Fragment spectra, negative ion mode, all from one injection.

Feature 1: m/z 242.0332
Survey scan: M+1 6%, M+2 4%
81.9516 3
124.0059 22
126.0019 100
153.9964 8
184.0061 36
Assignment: Probably not a sample metabolite as such: iron adduct ion, FeC6H15N2O3Na-. Estimated probability 0.64. Retention time: 400 s. Energy setting: 35.

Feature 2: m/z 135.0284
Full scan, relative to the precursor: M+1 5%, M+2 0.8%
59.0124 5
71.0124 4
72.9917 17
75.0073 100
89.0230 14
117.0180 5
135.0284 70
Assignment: The ion is C4H7O5-. Retention time: 379 s. Energy setting: 35.

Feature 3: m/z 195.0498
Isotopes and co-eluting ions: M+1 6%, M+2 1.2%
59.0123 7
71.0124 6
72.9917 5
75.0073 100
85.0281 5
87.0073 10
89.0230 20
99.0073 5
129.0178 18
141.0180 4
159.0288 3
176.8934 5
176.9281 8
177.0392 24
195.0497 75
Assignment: The ion is C6H11O7-. A better scan would help confirm this. Retention time: 398 s. Energy setting: 35.

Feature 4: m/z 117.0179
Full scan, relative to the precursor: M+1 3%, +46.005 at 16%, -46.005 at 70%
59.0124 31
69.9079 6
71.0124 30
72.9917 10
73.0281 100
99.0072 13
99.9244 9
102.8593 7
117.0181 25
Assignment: Precursor loses H2O to 99.0072, CO2 to 73.0281, CH2O2 to 71.0124. Retention time: 394 s. Energy setting: 35.

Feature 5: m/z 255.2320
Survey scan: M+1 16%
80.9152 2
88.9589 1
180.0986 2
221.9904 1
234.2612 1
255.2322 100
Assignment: Tentative composition C16H31O2-. Retention time: 381 s. Energy setting: 35.

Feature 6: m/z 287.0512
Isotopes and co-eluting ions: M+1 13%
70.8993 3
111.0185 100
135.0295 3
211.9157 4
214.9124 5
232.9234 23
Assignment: Tentative composition C10H11N2O8-. A better scan would help confirm this. Retention time: 384 s. Energy setting: 35.

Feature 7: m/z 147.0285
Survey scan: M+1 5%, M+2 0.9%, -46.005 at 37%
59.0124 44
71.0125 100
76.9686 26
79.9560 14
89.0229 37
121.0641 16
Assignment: Tentative composition C5H7O5-. Retention time: 404 s. Energy setting: 35.

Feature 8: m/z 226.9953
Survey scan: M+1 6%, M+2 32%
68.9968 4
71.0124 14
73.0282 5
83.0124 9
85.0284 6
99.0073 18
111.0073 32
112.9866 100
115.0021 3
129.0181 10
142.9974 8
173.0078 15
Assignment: Tentative composition C6H8ClO7-. Another ion of the same compound would help confirm this. Retention time: 387 s. Energy setting: 35.

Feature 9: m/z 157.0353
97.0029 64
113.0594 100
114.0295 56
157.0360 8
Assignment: The ion is C4H5N4O3-. A better scan would help confirm this. The spectrum may be mixed. Retention time: 404 s. Energy setting: 35.

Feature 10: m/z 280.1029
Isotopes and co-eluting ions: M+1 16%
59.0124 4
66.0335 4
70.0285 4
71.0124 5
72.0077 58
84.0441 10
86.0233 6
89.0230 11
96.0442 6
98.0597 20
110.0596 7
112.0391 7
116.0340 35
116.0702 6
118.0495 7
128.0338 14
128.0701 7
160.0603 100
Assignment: Ion C10H18NO8-, likely [M-H]- of C10H19NO8; structure open. Retention time: 407 s. Energy setting: 35.

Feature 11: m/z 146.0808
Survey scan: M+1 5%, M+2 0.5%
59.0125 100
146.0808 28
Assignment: The ion is C6H12NO3-. A better scan would help confirm this. Retention time: 376 s. Energy setting: 35.

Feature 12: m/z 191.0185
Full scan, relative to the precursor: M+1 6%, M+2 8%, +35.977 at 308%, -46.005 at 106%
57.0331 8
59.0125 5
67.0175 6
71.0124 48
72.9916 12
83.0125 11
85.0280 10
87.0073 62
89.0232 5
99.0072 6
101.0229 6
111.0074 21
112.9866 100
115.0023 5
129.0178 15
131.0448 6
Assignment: The ion is C6H7O7-. Another ion of the same compound would help confirm this. Retention time: 394 s. Energy setting: 35.

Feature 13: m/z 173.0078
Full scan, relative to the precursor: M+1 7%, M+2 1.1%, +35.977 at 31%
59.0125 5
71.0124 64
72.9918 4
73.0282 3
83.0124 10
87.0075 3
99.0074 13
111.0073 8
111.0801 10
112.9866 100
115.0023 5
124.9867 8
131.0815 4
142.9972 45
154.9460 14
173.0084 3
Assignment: The ion is C6H5O6-. A better scan would help confirm this. Retention time: 391 s. Energy setting: 35.

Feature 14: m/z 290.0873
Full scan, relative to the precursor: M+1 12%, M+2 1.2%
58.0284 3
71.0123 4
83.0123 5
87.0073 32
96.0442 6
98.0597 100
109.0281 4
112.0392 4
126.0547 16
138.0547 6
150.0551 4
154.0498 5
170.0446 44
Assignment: The ion is C11H16NO8-. Another ion of the same compound would help confirm this. Retention time: 407 s. Energy setting: 35.

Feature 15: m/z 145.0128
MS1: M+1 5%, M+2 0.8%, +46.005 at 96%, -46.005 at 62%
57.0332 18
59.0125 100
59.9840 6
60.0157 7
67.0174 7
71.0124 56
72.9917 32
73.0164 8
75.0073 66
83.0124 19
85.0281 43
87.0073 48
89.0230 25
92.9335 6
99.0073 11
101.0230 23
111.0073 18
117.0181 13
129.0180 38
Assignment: Tentative composition C5H5O5-. Another ion of the same compound would help confirm this. Retention time: 391 s. Energy setting: 35.

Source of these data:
Source: Mus musculus
Mass spectrometer: Thermo Q Exactive Orbitrap
Preparation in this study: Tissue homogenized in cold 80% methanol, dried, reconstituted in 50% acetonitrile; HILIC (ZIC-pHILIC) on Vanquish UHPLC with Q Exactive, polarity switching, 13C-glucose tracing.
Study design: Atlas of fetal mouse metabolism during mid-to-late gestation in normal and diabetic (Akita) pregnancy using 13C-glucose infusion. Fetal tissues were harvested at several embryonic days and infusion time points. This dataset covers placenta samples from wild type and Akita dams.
Material: placenta
Method: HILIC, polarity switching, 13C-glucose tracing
Genotype: wild type
Sample: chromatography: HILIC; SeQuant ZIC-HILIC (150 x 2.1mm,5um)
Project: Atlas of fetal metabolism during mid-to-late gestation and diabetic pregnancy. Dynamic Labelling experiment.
